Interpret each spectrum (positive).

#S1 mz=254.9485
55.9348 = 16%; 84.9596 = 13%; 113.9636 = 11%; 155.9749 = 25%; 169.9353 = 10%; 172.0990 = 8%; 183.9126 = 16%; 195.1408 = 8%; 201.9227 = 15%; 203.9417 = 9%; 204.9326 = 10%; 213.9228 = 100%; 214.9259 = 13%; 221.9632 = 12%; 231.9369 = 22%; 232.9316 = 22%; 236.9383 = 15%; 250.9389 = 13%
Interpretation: Likely inorganic or metal-containing ion. (p = 0.80). tR 7.9 min.

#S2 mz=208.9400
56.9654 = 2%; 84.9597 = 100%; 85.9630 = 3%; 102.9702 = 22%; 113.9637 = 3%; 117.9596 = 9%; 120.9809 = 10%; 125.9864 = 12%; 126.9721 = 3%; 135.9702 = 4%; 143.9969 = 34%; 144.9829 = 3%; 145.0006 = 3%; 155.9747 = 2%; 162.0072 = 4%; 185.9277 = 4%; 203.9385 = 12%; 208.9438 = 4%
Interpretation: Likely inorganic or metal-containing ion. (p = 0.80). tR 7.9 min.

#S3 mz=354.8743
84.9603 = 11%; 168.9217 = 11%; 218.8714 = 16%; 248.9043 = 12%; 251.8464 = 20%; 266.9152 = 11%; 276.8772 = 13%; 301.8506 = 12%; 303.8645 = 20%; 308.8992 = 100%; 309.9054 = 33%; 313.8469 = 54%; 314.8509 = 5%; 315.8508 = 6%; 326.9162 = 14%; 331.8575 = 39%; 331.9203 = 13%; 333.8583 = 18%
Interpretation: Likely inorganic or metal-containing ion. (p = 0.80). tR 7.9 min.

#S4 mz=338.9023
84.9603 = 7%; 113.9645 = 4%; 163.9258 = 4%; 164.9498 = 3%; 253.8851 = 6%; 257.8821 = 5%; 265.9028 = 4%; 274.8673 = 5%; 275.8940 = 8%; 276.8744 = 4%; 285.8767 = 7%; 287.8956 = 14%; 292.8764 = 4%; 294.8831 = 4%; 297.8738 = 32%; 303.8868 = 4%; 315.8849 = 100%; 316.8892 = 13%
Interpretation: Likely inorganic or metal-containing ion. (p = 0.80). tR 7.9 min.

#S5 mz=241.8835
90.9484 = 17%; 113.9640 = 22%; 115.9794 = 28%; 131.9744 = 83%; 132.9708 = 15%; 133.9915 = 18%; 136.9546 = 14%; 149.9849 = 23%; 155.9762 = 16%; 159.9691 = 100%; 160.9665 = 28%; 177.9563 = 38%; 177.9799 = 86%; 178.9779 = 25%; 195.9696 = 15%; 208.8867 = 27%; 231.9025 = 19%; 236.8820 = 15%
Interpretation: Likely inorganic or metal-containing ion. (p = 0.80). tR 7.9 min.

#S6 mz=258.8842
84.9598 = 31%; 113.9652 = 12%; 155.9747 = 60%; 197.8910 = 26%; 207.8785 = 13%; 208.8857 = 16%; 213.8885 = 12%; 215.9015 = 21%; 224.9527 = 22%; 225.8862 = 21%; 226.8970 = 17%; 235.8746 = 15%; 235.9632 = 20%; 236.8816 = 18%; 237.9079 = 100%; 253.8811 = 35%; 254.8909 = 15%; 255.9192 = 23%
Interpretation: Likely inorganic or metal-containing ion. (p = 0.80). tR 7.9 min.

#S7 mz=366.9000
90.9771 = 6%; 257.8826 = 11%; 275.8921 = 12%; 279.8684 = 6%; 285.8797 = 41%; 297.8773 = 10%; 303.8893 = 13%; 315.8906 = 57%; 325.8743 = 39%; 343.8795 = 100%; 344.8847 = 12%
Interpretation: Likely inorganic or metal-containing ion. (p = 0.80). tR 7.9 min.

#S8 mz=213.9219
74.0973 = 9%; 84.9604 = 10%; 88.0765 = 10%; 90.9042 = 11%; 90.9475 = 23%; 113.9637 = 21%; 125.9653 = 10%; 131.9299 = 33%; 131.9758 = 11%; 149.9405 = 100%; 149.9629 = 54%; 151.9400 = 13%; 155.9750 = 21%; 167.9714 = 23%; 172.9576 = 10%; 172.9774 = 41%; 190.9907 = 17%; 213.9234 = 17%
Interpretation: Likely inorganic or metal-containing ion. (p = 0.80). tR 7.9 min.

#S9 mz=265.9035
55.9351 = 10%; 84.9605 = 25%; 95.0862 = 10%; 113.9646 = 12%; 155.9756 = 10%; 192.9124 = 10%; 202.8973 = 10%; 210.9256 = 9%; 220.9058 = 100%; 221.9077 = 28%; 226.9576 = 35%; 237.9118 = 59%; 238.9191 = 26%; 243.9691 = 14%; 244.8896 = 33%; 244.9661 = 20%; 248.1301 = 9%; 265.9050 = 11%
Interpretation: Likely inorganic or metal-containing ion. (p = 0.80). tR 7.9 min.

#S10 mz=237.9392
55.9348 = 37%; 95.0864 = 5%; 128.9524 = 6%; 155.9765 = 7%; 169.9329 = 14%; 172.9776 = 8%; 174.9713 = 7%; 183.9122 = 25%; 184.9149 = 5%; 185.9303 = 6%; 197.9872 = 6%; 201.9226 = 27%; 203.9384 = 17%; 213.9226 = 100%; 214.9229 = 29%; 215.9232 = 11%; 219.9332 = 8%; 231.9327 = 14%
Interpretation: Likely inorganic or metal-containing ion. (p = 0.80). tR 7.9 min.

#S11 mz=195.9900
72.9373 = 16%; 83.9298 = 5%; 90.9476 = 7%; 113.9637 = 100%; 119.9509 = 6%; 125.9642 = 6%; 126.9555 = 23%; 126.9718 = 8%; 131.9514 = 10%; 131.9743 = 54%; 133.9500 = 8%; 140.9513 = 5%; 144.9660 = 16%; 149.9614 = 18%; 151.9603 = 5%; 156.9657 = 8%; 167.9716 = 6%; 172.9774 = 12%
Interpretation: Likely inorganic or metal-containing ion. (p = 0.80). tR 8.0 min.

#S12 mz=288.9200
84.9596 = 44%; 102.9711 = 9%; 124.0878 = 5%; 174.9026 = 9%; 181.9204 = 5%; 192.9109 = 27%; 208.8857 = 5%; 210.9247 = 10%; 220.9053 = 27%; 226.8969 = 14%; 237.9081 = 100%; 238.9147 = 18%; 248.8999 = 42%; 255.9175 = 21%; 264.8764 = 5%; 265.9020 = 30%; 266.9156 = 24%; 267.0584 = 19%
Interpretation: Likely inorganic or metal-containing ion. (p = 0.80). tR 8.0 min.

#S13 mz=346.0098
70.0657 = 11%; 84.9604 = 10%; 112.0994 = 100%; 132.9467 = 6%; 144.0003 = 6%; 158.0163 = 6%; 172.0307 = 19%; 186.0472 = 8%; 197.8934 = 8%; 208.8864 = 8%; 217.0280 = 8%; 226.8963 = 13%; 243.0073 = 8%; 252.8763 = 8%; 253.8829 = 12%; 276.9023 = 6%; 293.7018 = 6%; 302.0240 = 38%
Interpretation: Likely inorganic or metal-containing ion. This scan alone may not settle the call. (p = 0.73). tR 8.0 min.

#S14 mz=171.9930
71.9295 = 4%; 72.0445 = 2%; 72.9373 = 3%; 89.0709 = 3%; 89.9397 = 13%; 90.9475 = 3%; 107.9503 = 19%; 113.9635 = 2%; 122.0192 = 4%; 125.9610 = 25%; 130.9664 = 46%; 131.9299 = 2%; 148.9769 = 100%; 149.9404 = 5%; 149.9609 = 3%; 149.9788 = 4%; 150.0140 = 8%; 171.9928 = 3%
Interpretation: Likely inorganic or metal-containing ion. (p = 0.80). tR 8.0 min.

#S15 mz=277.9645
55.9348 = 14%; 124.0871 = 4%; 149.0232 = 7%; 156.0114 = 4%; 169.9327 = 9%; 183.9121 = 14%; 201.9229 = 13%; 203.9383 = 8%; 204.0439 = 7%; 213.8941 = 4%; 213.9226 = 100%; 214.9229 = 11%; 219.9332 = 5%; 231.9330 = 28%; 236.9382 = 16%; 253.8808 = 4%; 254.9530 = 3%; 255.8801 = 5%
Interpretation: Likely inorganic or metal-containing ion. (p = 0.80). tR 8.0 min.

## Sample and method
Organism or sample type: Homo sapiens
MS platform: Q Exactive
Preparation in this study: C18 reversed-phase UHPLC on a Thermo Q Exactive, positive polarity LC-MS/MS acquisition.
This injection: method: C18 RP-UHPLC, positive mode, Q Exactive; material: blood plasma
Study: ONR HumanStudy
